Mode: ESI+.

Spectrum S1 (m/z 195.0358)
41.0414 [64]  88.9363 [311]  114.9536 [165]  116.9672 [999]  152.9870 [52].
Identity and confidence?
Reads as inorganic or metal-containing ion. Eluted at 10.0 min.

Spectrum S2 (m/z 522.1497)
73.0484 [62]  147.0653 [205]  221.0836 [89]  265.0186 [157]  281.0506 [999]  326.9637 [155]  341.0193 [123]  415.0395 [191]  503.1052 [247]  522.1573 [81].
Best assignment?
Reads as siloxane background ion. Eluted at 10.3 min.

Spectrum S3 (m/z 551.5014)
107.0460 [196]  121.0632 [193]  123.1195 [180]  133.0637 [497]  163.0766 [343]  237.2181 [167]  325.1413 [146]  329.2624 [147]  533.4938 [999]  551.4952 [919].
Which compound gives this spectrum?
Mass differences fit H2O to 533.4938. Formula: undetermined. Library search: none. Eluted at 10.3 min.

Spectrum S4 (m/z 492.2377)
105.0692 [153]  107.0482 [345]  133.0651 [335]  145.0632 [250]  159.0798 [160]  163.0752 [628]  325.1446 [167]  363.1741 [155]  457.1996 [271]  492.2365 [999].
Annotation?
Ion C29H34NO6+, likely [M+NH4]+ of C29H30O6; structure open. Eluted at 9.9 min.
Possible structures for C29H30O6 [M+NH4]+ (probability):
- c1ccc(OCC2CO2)c(Cc2cccc(Cc3ccccc3OCC3CO3)c2OCC2CO2)c1 0.09
- CC(c1ccc(OCC2CO2)cc1)(c1ccc(OCC2CO2)cc1)c1ccc(OCC2CO2)cc1 0.06
- c1cc(OCC2CO2)ccc1Cc1ccc(Cc2ccc(OCC3CO3)cc2)c(OCC2CO2)c1 0.04
- not listed 0.81
Peaks:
- 105.0692: C8H9+
- 107.0482: C7H7O+
- 133.0651: C9H9O+
- 159.0798: C11H11O+
- 163.0752: C10H11O2+
- 325.1446: C20H21O4+
- 363.1741: C27H23O+
- 457.1996: C29H29O5+
- 492.2365: C29H34NO6+ (precursor)

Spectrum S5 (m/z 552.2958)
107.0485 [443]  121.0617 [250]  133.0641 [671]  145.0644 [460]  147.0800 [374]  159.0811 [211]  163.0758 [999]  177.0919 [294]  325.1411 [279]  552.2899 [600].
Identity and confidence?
Formula: undetermined. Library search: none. Eluted at 9.9 min.

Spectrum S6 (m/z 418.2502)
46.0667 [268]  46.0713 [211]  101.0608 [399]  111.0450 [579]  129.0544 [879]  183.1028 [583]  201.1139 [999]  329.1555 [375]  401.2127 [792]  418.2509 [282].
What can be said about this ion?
By mass alone: 111.0450 C6H7O2+, 101.0608 C5H9O2+. Formula: undetermined. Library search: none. Eluted at 10.3 min.

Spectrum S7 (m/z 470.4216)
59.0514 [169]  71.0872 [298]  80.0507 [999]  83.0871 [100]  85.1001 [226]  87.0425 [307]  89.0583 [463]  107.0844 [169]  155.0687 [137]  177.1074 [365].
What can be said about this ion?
Ion formula probably C28H56NO4+. This scan alone may not settle the call. Eluted at 10.1 min.

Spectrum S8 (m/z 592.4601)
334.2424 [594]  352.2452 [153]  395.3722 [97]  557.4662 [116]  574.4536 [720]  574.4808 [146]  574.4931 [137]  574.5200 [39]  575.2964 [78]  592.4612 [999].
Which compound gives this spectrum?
Ion formula probably C35H62NO6+. This scan alone may not settle the call. Eluted at 10.0 min.

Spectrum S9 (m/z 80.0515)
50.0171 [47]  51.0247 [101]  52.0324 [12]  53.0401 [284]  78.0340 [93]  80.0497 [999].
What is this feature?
Ion formula C5H6N+; adduct and structure open. Eluted at 10.0 min.

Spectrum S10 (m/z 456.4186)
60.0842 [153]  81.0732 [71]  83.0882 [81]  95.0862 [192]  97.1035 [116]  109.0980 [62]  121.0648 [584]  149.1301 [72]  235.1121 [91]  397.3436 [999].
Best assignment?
Ion formula probably C31H54NO+. This scan alone may not settle the call. Eluted at 10.2 min.

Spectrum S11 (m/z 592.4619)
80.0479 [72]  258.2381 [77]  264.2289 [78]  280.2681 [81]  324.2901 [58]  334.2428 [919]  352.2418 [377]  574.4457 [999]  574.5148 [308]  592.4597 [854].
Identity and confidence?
Ion formula C32H66NO6S+; adduct and structure open. Eluted at 10.0 min.

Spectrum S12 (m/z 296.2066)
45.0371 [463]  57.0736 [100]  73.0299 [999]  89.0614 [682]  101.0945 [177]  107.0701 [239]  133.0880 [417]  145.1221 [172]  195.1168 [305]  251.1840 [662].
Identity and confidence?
Mass differences fit CH3NO to 251.1840. By mass alone: 107.0701 C4H11O3+. Formula: undetermined. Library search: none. Eluted at 10.0 min.

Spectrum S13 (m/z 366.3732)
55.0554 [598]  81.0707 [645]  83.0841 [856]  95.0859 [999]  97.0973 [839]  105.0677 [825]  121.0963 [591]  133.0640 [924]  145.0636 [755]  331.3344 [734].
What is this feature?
By mass alone: 121.0963 C4H13N2O2+, 95.0859 C7H11+, 81.0707 C6H9+. Formula: undetermined. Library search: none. Eluted at 10.2 min.

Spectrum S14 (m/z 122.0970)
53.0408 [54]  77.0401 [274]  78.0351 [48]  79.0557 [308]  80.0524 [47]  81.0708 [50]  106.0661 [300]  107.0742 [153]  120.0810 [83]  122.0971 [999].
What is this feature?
Ion formula C8H12N+; adduct and structure open. This scan alone may not settle the call. Eluted at 9.9 min.

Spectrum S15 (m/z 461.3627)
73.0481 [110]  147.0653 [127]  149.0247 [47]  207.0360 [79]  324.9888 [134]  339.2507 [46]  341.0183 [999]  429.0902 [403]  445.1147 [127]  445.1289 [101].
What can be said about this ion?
Reads as siloxane background ion. Eluted at 10.1 min.

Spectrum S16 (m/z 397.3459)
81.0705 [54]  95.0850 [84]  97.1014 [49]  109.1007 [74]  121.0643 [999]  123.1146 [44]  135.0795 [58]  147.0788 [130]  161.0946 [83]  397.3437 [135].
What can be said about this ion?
Ion C28H45O+, likely [M+H]+ of C28H44O; structure open. Eluted at 10.2 min.
Possible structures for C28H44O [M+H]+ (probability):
- CC(C)C(C)CCC(C)C1CCC2C3CCC4=CC(=O)C=CC4(C)C3CCC12C (in silico) 0.10
- CCC(CCC(C)C1CCC2C1CCC1C2CCC2=CC(=O)C=CC21C)C(C)C 0.06
- not listed 0.84
Peaks:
- 81.0705: C6H9+
- 95.0850: C7H11+
- 97.1014: C7H13+
- 109.1007: C8H13+
- 121.0643: C8H9O+
- 135.0795: C9H11O+
- 397.3437: C28H45O+ (precursor)

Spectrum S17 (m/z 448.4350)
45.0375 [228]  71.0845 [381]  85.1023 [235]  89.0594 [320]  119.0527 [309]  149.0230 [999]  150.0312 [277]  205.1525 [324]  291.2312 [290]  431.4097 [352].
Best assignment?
Ion formula C26H58NO4+; adduct and structure open. This scan alone may not settle the call. Eluted at 10.1 min.

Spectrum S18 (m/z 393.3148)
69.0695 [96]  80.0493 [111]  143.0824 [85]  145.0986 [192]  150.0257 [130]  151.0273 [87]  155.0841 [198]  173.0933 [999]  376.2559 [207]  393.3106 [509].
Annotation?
By mass alone: 80.0493 C5H6N+, 69.0695 C5H9+. Formula: undetermined. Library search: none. Eluted at 10.0 min.

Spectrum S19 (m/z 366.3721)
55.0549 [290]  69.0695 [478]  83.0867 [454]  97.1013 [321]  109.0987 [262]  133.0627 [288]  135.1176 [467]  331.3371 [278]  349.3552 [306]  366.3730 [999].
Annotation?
A weak lead: FA 24:1 amide, C24H47NO, [M+H]+. Eluted at 10.2 min.
Peaks:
- 55.0549: C4H7+
- 69.0695: C5H9+
- 83.0867: C6H11+
- 97.1013: C7H13+
- 135.1176: C10H15+
- 331.3371: C24H43+
- 366.3730: C24H48NO+ (precursor)

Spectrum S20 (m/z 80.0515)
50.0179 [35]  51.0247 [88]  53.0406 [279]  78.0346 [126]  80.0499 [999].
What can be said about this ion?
Ion formula C5H6N+; adduct and structure open. Eluted at 10.3 min.

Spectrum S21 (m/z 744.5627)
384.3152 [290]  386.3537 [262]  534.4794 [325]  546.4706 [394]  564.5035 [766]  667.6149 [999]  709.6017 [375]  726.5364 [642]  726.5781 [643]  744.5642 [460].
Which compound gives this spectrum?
Ion formula probably C41H78NO10+. This scan alone may not settle the call. Eluted at 10.0 min.

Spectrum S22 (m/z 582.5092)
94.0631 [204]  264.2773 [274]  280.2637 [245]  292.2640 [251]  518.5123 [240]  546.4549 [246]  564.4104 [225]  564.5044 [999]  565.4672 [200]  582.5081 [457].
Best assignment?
Ion formula C35H68NO5+; adduct and structure open. Eluted at 10.2 min.

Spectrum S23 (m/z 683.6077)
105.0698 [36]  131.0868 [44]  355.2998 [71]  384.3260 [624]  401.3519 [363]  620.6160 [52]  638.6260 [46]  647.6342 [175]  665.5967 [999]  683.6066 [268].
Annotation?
Mass differences fit H2O to 665.5967. Ranked ion formulas (unconfirmed): C44H79N2O3+ (score 0.66, explains 70%). Top candidate: [M+H]+ of C44H78N2O3. If C44H79N2O3+: assigned ions: 665.5967 C44H77N2O2+, 401.3519 C26H45N2O+, 384.3260 C26H42NO+, 355.2998 C25H39O+. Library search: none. Eluted at 10.1 min.

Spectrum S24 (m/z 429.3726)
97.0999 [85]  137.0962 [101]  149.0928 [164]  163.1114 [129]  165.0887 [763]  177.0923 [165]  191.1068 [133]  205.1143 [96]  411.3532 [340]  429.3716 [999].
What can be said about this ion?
Ion formula C29H49O2+; adduct and structure open. Eluted at 10.1 min.

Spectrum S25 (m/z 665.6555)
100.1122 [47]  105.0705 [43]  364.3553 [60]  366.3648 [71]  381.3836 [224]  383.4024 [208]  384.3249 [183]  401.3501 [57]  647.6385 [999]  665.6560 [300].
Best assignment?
Ion formula C42H85N2O3+; adduct and structure open. This scan alone may not settle the call. Eluted at 9.9 min.

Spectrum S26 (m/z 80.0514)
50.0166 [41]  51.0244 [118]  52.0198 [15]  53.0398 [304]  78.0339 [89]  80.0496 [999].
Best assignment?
Ion formula C5H6N+; adduct and structure open. Eluted at 10.0 min.

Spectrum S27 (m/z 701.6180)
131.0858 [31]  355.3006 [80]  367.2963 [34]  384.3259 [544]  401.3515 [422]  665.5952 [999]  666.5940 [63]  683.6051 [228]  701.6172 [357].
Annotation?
[M+H]+ of C44H80N2O4; a weak lead is CCCCCCC(O)CCCCCCCCCCC(=O)NCc1cccc(CNC(=O)CCCCCCCCCCC(O)CCCCCC)c1 or something close to it. Likely class: Fatty Acyls. Eluted at 10.0 min.
Possible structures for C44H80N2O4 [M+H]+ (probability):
- CCCCCCC(O)CCCCCCCCCCC(=O)NCc1cccc(CNC(=O)CCCCCCCCCCC(O)CCCCCC)c1 0.55
- CCCCCCC(O)CCCCCCCCCCC(=O)NCc1ccc(CNC(=O)CCCCCCCCCCC(O)CCCCCC)cc1 0.05
- not listed 0.40
Peaks:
- 355.3006: C25H39O+
- 384.3259: C26H42NO+
- 401.3515: C26H45N2O+
- 665.5952: C44H77N2O2+
- 683.6051: C44H79N2O3+
- 701.6172: C44H81N2O4+ (precursor)

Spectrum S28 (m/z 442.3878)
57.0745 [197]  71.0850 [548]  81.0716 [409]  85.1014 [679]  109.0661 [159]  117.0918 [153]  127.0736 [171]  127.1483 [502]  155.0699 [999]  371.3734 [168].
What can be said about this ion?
Tentatively DINCH, CC(C)CCCCCCOC(=O)C1CCCCC1C(=O)OCCCCCCC(C)C (C26H48O4, [M+NH4]+). Likely class: Fatty Acyls. Eluted at 10.1 min.
Possible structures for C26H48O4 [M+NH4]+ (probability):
- DINCH, CC(C)CCCCCCOC(=O)C1CCCCC1C(=O)OCCCCCCC(C)C 0.64
- bis(3,5,5-trimethylhexyl) cyclohexane-1,2-dicarboxylate, CC(CCOC(=O)C1CCCCC1C(=O)OCCC(C)CC(C)(C)C)CC(C)(C)C 0.10
- dinonyl cyclohexane-1,2-dicarboxylate, CCCCCCCCCOC(=O)C1CCCCC1C(=O)OCCCCCCCCC 0.05
- bis(2,6-dimethylheptyl) cyclohexane-1,2-dicarboxylate, CC(C)CCCC(C)COC(=O)C1CCCCC1C(=O)OCC(C)CCCC(C)C 0.04
- bis(4-methyloctyl) (1R,2S)-cyclohexane-1,2-dicarboxylate, CCCCC(C)CCCOC(=O)C1CCCCC1C(=O)OCCCC(C)CCCC 0.04
- not listed 0.13
Peaks:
- 71.0850: C5H11+
- 85.1014: C6H13+
- 117.0918: C6H13O2+
- 127.1483: C9H19+
- 155.0699: C8H11O3+

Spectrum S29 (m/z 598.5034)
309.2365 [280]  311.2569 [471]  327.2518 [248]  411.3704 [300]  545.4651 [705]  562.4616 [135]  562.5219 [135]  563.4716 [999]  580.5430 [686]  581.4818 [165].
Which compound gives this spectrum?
Ion formula C35H68NO6+; adduct and structure open. Eluted at 10.0 min.

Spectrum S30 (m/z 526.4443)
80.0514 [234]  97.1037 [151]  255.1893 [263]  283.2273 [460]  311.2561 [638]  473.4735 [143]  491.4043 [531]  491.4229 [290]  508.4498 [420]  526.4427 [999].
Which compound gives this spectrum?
Ion formula probably C31H60NO5+. Eluted at 10.2 min.

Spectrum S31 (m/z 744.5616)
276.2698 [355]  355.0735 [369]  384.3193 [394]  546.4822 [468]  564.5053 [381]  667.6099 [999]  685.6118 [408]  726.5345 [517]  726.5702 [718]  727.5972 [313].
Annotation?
Ion formula probably C41H78NO10+. Eluted at 10.3 min.

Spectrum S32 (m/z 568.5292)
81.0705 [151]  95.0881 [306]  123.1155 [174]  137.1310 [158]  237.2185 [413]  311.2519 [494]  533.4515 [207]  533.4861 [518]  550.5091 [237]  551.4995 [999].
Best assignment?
Ion formula probably C35H70NO4+. This scan alone may not settle the call. Eluted at 10.3 min.

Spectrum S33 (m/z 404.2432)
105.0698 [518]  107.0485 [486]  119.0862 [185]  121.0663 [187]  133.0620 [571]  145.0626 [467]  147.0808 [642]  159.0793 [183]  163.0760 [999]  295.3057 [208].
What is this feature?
Ion formula C23H34NO5+; adduct and structure open. This scan alone may not settle the call. Eluted at 9.9 min.
Possible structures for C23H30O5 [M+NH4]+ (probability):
- CCCCOCC(O)COc1ccc(Cc2ccc(OCC3CO3)cc2)cc1 (in silico) 0.11
- not listed 0.89
Peaks:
- 105.0698: C8H9+
- 107.0485: C7H7O+
- 119.0862: C9H11+
- 147.0808: C10H11O+
- 163.0760: C10H11O2+

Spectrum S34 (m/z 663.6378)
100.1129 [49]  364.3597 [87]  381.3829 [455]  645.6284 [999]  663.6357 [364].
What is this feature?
Ion C42H83N2O3+, likely [M+H]+ of C42H82N2O3; structure open. Likely class: Fatty Acyls. Eluted at 10.1 min.
Possible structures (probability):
- CCCCCCC(O)CCCCCCCCCCC(=O)NCCCCCCNC(=O)CCCCCCCCCCC(O)CCCCCC as [M+H-H2O]+ 0.06
- CCCCCCCCC=CCCCCCCCC(=O)NCCCCCCNC(=O)CCCCCCCCCCC(O)CCCCCC as [M+H]+ (in silico) 0.06
- not listed 0.88
Peaks:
- 100.1129: C6H14N+
- 364.3597: C24H46NO+
- 381.3829: C24H49N2O+
- 645.6284: C42H81N2O2+
- 663.6357: C42H83N2O3+ (precursor)

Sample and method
Source given for the study: unidentified soil organisms
Instrument: TripleTOF 5600
Run details: method: positive mode, TripleTOF 5600; material: soil
Dataset: Nitrogen deposition soil samples
Keywords: untargeted soil metabolomics
Repository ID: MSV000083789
